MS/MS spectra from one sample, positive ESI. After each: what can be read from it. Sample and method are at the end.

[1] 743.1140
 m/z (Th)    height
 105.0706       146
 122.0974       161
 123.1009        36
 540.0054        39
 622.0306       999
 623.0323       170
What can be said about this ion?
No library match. No formula scored well. Small ions: 122.0974 C8H12N+, 105.0706 C8H9+. tR 1.6 min.

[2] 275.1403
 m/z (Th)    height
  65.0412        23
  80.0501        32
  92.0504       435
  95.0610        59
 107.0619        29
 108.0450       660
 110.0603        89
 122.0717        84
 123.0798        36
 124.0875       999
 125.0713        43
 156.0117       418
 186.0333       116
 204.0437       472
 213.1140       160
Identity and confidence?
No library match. No formula scored well. Small ions: 122.0717 C6H8N3+, 95.0610 C5H7N2+, 92.0504 C6H6N+. tR 3.9 min.

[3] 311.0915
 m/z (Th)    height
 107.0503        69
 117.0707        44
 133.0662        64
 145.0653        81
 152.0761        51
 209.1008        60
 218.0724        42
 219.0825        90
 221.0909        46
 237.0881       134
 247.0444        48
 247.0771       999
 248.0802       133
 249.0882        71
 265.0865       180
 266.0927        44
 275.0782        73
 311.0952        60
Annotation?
C18H15O5+; most likely C18H14O5 as [M+H]+. No structure assigned. A better scan would help confirm this. (p = 0.89). tR 4.3 min.

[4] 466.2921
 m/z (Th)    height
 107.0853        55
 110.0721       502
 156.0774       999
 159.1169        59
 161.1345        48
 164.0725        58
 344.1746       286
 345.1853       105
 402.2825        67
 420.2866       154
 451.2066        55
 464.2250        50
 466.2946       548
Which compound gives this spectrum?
Tentative composition C24H40N3O6+. (p = 0.62). tR 4.6 min.

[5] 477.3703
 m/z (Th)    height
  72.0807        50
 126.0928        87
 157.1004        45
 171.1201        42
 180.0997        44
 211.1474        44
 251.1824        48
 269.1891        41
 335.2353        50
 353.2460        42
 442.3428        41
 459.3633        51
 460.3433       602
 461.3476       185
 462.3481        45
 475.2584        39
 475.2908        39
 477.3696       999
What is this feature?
Fragment formulas: 460.3433 C28H46NO4+, 459.3633 C28H47N2O3+, 126.0928 C7H12NO+. Tentative composition C28H49N2O4+. (p = 0.81). tR 4.8 min.

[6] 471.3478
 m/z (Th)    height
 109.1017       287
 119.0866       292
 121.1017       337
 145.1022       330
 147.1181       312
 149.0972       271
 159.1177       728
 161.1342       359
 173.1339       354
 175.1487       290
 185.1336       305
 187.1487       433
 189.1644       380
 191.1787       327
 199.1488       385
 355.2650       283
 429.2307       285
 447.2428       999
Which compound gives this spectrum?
Peaks explained: 187.1487 C14H19+, 159.1177 C12H15+. C30H47O4+; most likely C30H46O4 as [M+H]+. No structure assigned. (p = 0.75). tR 5.8 min.

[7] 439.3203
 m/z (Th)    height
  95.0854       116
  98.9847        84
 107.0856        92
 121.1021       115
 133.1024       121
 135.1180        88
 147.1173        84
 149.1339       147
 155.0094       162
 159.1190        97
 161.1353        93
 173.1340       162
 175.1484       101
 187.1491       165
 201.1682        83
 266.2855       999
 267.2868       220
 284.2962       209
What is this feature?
Tentative composition C29H43O3+. This ion alone may not settle the call. Some main peaks are unassigned, so the spectrum may be mixed. tR 7.2 min.

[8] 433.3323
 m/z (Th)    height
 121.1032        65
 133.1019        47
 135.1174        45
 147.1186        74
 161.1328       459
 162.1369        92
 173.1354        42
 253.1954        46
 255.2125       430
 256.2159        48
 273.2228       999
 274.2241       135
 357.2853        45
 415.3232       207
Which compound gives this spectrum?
Tentatively Barbourgenin, CC1C2C(CC3C4CCC5CC(O)CCC5(C)C4CCC32C)OC12CCC(CO)CO2 or a related isomer (C27H44O4, [M+H]+). (p = 0.51). tR 7.4 min.
Candidates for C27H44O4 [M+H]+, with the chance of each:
Barbourgenin, CC1C2C(CC3C4CCC5CC(O)CCC5(C)C4CCC32C)OC12CCC(CO)CO2: 5%
CC1C2C(CC3C4CCC5CC(O)CCC5(C)C4CCC32C)OC12CCC(C)(O)CO2: 5%
CC1COC2(OC3CC4C5CCC6CC(O)CCC6(C)C5CCC4(C)C3C2C)C(O)C1: 4%
CC1COC(C2(O)OC3CC4C5CCC6CC(O)CCC6(C)C5CCC4(C)C3C2C)C1: 3%
other: 83%

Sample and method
Organism: Rattus norvegicus
Mass spectrometer: impact
Method: C18 reversed-phase UHPLC, positive mode, Bruker maXis Impact
Material: cecal content
Accession: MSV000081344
